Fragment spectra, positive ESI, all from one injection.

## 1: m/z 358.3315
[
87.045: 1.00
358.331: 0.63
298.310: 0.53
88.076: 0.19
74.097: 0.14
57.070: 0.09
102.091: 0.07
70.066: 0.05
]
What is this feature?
Tentative composition C21H44NO3+. Confidence 0.52. Retention time: 304 s.
Structure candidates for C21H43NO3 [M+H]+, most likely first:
CCCCCCCCCCCCCCCN(CCO)CCOC(C)=O (in silico), p=0.10
not listed, p=0.90
Peaks:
57.070 C4H9+
70.066 C4H8N+
74.097 C4H12N+
87.045 C4H7O2+
88.076 C4H10NO+
102.091 C5H12NO+
298.310 C19H40NO+
358.331 C21H44NO3+ (precursor)

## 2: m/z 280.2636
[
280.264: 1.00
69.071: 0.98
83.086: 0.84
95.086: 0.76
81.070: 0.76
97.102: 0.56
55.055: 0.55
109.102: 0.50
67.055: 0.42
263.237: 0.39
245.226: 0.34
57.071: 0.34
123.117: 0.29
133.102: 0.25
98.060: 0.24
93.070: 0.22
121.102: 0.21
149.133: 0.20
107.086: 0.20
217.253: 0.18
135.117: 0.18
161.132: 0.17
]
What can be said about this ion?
Tentatively the lipid FA 18:2 amide (C18H33NO, [M+H]+). Confidence 0.66. Retention time: 323 s.
Peaks:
55.055 C4H7+
57.071 C4H9+
67.055 C5H7+
69.071 C5H9+
81.070 C6H9+
83.086 C6H11+
93.070 C7H9+
95.086 C7H11+
97.102 C7H13+
98.060 C5H8NO+
107.086 C8H11+
109.102 C8H13+
121.102 C9H13+
123.117 C9H15+
133.102 C10H13+
135.117 C10H15+
149.133 C11H17+
245.226 C18H29+
263.237 C18H31O+
280.264 C18H34NO+ (precursor)

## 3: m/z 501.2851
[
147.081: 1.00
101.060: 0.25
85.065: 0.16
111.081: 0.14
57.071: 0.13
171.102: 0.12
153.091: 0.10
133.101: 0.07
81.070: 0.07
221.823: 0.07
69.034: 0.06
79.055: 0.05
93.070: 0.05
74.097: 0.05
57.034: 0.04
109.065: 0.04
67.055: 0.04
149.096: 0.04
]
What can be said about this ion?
Candidate ion formulas, none certain: C29H41O7+ 0.73. If C29H41O7+: main product ions: 171.102 C9H15O3+, 153.091 C9H13O2+, 149.096 C10H13O+, 147.081 C10H11O+, 133.101 C10H13+, 111.081 C7H11O+, 109.065 C7H9O+, 101.060 C5H9O2+, 93.070 C7H9+, 85.065 C5H9O+, 81.070 C6H9+, 79.055 C6H7+, 69.034 C4H5O+, 67.055 C5H7+, 57.071 C4H9+, 57.034 C3H5O+. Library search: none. Retention time: 315 s.

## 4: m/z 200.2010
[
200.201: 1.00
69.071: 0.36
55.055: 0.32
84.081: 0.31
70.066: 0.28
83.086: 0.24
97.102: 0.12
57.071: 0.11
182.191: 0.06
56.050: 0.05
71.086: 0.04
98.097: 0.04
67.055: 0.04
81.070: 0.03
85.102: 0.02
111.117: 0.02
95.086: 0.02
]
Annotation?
C12H26NO+; most likely C12H25NO as [M+H]+. No structure assigned. Confidence 0.87. Retention time: 318 s.
Peaks:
55.055 C4H7+
56.050 C3H6N+
57.071 C4H9+
67.055 C5H7+
69.071 C5H9+
70.066 C4H8N+
71.086 C5H11+
81.070 C6H9+
83.086 C6H11+
84.081 C5H10N+
85.102 C6H13+
95.086 C7H11+
97.102 C7H13+
98.097 C6H12N+
111.117 C8H15+
182.191 C12H24N+
200.201 C12H26NO+ (precursor)

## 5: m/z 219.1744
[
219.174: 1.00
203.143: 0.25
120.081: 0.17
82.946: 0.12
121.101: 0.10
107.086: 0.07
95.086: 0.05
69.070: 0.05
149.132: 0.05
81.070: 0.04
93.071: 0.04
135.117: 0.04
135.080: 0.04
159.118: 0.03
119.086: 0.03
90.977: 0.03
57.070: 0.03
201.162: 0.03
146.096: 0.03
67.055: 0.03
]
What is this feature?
Low-mass fragments fit 135.117 C10H15+, 135.080 C9H11O+, 121.101 C9H13+, 119.086 C9H11+, 107.086 C8H11+, 95.086 C7H11+, 93.071 C7H9+, 81.070 C6H9+, 69.070 C5H9+, 57.070 C4H9+. Formula: undetermined. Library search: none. Retention time: 302 s.

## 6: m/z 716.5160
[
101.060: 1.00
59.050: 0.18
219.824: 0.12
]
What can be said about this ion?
Tentative composition C35H74NO13+. This scan alone may not settle the call. Confidence 0.69. Retention time: 302 s.
Peaks:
59.050 C3H7O+
101.060 C5H9O2+

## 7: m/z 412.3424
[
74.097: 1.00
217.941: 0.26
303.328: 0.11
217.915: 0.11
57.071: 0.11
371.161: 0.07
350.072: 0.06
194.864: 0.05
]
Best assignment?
The ion is C24H46NO4+. This scan alone may not settle the call. Confidence 0.94. Retention time: 307 s.
Peaks:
57.071 C4H9+
74.097 C4H12N+

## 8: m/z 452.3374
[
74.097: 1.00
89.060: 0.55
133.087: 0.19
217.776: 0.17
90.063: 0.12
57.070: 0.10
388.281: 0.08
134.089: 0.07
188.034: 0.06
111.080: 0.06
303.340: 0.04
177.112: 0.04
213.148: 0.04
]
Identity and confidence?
Low-mass fragments fit 133.087 C6H13O3+, 111.080 C7H11O+, 89.060 C4H9O2+, 74.097 C4H12N+, 57.070 C4H9+. Formula: undetermined. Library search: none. Retention time: 317 s.

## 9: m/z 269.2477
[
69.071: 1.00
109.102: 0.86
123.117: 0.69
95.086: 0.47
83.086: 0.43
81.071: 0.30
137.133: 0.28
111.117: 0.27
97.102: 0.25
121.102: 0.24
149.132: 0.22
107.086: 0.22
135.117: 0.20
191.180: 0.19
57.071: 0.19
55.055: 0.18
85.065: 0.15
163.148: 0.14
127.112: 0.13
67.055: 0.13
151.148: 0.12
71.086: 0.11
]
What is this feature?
C17H33O2+; most likely C17H32O2 as [M+H]+. No structure assigned. Confidence 0.86. Retention time: 311 s.
Structure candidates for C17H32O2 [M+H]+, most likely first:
CC(O)CC1C(C)(O)CCC2C(C)(C)CCCC21C, p=0.16
not listed, p=0.84
Peaks:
55.055 C4H7+
57.071 C4H9+
67.055 C5H7+
69.071 C5H9+
71.086 C5H11+
81.071 C6H9+
83.086 C6H11+
85.065 C5H9O+
95.086 C7H11+
97.102 C7H13+
107.086 C8H11+
109.102 C8H13+
111.117 C8H15+
121.102 C9H13+
123.117 C9H15+
127.112 C8H15O+
135.117 C10H15+
137.133 C10H17+
151.148 C11H19+
191.180 C14H23+

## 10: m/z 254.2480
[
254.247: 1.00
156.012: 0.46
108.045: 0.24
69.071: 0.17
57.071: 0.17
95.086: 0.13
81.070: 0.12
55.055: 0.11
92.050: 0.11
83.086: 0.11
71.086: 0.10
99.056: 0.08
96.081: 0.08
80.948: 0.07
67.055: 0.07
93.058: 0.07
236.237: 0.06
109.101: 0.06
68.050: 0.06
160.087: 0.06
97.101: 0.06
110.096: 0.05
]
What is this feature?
Mass differences fit H2O to 236.237. Low-mass fragments fit 109.101 C8H13+, 97.101 C7H13+, 96.081 C6H10N+, 95.086 C7H11+, 83.086 C6H11+, 81.070 C6H9+, 69.071 C5H9+, 68.050 C4H6N+. Formula: undetermined. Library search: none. Retention time: 305 s.

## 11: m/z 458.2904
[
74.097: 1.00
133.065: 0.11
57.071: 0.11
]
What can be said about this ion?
Candidate ion formulas, none certain: C27H40NO5+ 0.79. If C27H40NO5+: peaks explained: 133.065 C9H9O+, 74.097 C4H12N+, 57.071 C4H9+. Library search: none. Retention time: 303 s.

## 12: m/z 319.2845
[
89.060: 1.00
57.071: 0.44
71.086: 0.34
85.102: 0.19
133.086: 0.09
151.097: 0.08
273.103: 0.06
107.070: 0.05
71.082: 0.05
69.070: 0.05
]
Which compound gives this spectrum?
[M+H]+ of C18H38O4; probably Triethylene Glycol Monododecyl Ether, CCCCCCCCCCCCOCCOCCOCCO or a near isomer. Likely class: Organooxygen compounds. Confidence 0.75. Retention time: 307 s.
Structure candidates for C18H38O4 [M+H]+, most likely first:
Triethylene Glycol Monododecyl Ether, CCCCCCCCCCCCOCCOCCOCCO, p=0.75
not listed, p=0.25
Peaks:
57.071 C4H9+
69.070 C5H9+
71.086 C5H11+
85.102 C6H13+
107.070 C4H11O3+
151.097 C6H15O4+

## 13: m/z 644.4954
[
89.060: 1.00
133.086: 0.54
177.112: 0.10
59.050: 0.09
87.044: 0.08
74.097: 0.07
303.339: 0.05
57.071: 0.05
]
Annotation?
Tentatively CCCCCCCCCCCCOCCOCCOCCOCCOCCOCCOCCOCCOCCOCCO or a related isomer (C32H66O11, [M+NH4]+). Likely class: Organooxygen compounds. Confidence 0.64. Retention time: 316 s.
Structure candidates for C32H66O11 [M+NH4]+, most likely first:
CCCCCCCCCCCCOCCOCCOCCOCCOCCOCCOCCOCCOCCOCCO, p=0.64
not listed, p=0.36
Peaks:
57.071 C4H9+
59.050 C3H7O+
87.044 C4H7O2+
89.060 C4H9O2+
133.086 C6H13O3+
177.112 C8H17O4+

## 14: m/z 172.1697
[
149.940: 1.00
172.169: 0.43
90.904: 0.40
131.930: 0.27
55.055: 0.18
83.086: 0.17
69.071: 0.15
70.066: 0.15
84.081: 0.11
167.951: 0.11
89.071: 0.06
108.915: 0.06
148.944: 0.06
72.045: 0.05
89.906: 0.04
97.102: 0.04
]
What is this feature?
C10H22NO+; most likely C10H21NO as [M+H]+. No structure assigned. Some main peaks are unassigned, so the spectrum may be mixed. Retention time: 301 s.

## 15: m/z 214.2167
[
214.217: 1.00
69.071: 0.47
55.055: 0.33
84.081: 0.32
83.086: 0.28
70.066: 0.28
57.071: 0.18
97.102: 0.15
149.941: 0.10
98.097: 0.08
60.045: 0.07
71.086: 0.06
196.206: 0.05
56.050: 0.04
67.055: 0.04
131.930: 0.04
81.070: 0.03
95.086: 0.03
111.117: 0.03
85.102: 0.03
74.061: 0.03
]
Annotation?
C13H28NO+; most likely C13H27NO as [M+H]+. No structure assigned. Confidence 0.79. Retention time: 325 s.
Peaks:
55.055 C4H7+
56.050 C3H6N+
57.071 C4H9+
60.045 C2H6NO+
67.055 C5H7+
69.071 C5H9+
70.066 C4H8N+
71.086 C5H11+
74.061 C3H8NO+
81.070 C6H9+
83.086 C6H11+
84.081 C5H10N+
85.102 C6H13+
95.086 C7H11+
97.102 C7H13+
98.097 C6H12N+
111.117 C8H15+
196.206 C13H26N+
214.217 C13H28NO+ (precursor)

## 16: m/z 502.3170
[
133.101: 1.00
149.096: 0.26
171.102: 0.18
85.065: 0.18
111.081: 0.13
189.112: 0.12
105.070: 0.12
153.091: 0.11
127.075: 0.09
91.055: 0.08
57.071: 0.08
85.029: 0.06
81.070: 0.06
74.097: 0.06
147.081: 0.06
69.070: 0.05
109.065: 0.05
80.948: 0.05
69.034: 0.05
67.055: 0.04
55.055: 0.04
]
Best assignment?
Likely CCCc1ccc(C2OC(C(O)CO)C3OC(c4ccc(CCC)cc4)OC(CCC)C3O2)cc1 (C29H40O6, [M+NH4]+). Likely class: Benzene and substituted derivatives. Confidence 0.80. Retention time: 321 s.
Structure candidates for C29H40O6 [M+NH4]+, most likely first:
CCCc1ccc(C2OC(C(O)CO)C3OC(c4ccc(CCC)cc4)OC(CCC)C3O2)cc1, p=0.80
not listed, p=0.20
Peaks:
55.055 C4H7+
57.071 C4H9+
67.055 C5H7+
69.034 C4H5O+
69.070 C5H9+
81.070 C6H9+
85.029 C4H5O2+
85.065 C5H9O+
91.055 C7H7+ benzyl/tropylium
105.070 C8H9+
109.065 C7H9O+
111.081 C7H11O+
127.075 C7H11O2+
133.101 C10H13+
147.081 C10H11O+
149.096 C10H13O+
153.091 C9H13O2+
171.102 C9H15O3+
189.112 C9H17O4+

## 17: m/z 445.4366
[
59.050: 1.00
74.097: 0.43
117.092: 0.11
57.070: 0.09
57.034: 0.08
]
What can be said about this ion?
Low-mass fragments fit 117.092 C6H13O2+, 57.070 C4H9+, 57.034 C3H5O+. Formula: undetermined. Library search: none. Retention time: 306 s.

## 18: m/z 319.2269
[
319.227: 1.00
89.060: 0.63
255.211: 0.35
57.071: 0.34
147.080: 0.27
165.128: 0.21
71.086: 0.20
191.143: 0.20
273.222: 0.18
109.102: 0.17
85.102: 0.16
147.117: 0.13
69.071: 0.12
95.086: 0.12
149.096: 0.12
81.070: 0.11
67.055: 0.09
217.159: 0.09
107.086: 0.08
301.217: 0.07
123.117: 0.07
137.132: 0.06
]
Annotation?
C20H31O3+; most likely C20H30O3 as [M+H]+. No structure assigned. Confidence 0.75. Retention time: 304 s.
Structure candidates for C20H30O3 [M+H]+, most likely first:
Steviol, C=C1CC23CCC4C(C)(C(=O)O)CCCC4(C)C2CCC1(O)C3, p=0.23
Isosteviol, CC12CCC3C(CCC4C(C)(C(=O)O)CCCC34C)(CC1=O)C2, p=0.16
C=CC1(C)CCC2C(=C(O)CC3C(C)(C(=O)O)CCCC23C)C1, p=0.04
not listed, p=0.57
Peaks:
57.071 C4H9+
67.055 C5H7+
69.071 C5H9+
71.086 C5H11+
81.070 C6H9+
85.102 C6H13+
95.086 C7H11+
107.086 C8H11+
109.102 C8H13+
123.117 C9H15+
137.132 C10H17+
147.080 C10H11O+
147.117 C11H15+
149.096 C10H13O+
165.128 C11H17O+
191.143 C13H19O+
217.159 C15H21O+
255.211 C19H27+
273.222 C19H29O+
301.217 C20H29O2+
319.227 C20H31O3+ (precursor)

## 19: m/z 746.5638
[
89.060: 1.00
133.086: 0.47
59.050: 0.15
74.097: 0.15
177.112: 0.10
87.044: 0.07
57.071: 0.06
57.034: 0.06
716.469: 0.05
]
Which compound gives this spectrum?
C37H80NO13+; most likely C37H76O13 as [M+NH4]+. No structure assigned. Likely class: Organooxygen compounds. Confidence 0.86. Retention time: 322 s.
Structure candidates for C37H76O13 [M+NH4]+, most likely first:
CCCCCCCCCCCCCOCCOCCOCCOCCOCCOCCOCCOCCOCCOCCOCCOCCO, p=0.46
CC(C)CCCCCCCCCCOCCOCCOCCOCCOCCOCCOCCOCCOCCOCCOCCOCCO, p=0.04
not listed, p=0.50
Peaks:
57.034 C3H5O+
57.071 C4H9+
59.050 C3H7O+
87.044 C4H7O2+
89.060 C4H9O2+
133.086 C6H13O3+
177.112 C8H17O4+

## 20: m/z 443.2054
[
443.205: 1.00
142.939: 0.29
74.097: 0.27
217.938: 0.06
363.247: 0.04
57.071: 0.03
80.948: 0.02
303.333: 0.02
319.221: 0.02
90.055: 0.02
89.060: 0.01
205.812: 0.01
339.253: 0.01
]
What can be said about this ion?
Low-mass fragments fit 90.055 C3H8NO2+, 74.097 C4H12N+. Formula: undetermined. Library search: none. Retention time: 306 s.

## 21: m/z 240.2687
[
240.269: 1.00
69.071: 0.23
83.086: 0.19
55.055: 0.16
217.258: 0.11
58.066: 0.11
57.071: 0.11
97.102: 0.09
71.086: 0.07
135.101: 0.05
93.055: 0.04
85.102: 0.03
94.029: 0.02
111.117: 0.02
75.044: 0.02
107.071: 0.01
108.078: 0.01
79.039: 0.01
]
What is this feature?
C16H34N+; most likely C16H33N as [M+H]+. No structure assigned. Confidence 0.89. Retention time: 321 s.
Structure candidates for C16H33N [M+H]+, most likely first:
2-decyl-6-methylpiperidine, CCCCCCCCCCC1CCCC(C)N1, p=0.36
hexadec-7-en-1-amine, CCCCCCCCC=CCCCCCCN, p=0.09
not listed, p=0.55
Peaks:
55.055 C4H7+
57.071 C4H9+
58.066 C3H8N+
69.071 C5H9+
71.086 C5H11+
83.086 C6H11+
85.102 C6H13+
97.102 C7H13+
111.117 C8H15+
240.269 C16H34N+ (precursor)

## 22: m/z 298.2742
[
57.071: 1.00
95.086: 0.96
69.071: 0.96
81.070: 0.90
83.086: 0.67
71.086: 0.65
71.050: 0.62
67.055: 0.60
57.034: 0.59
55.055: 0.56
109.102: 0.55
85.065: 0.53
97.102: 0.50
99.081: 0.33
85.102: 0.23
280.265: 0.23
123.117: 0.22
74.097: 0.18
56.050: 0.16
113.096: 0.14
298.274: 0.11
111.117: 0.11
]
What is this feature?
C18H36NO2+; most likely C18H35NO2 as [M+H]+. No structure assigned. Confidence 0.75. Retention time: 322 s.
Peaks:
55.055 C4H7+
56.050 C3H6N+
57.034 C3H5O+
57.071 C4H9+
67.055 C5H7+
69.071 C5H9+
71.050 C4H7O+
71.086 C5H11+
74.097 C4H12N+
81.070 C6H9+
83.086 C6H11+
85.065 C5H9O+
85.102 C6H13+
95.086 C7H11+
97.102 C7H13+
99.081 C6H11O+
109.102 C8H13+
111.117 C8H15+
113.096 C7H13O+
123.117 C9H15+
280.265 C18H34NO+
298.274 C18H36NO2+ (precursor)

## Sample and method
Organism or sample type: Bacillus subtilis
Study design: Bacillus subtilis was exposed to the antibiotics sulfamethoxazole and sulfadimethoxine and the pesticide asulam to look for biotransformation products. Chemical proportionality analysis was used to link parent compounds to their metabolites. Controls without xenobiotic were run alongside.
Run details: treatment: sulfadimethoxine
Study: ChemProp2-Xenobiotic Metabolism
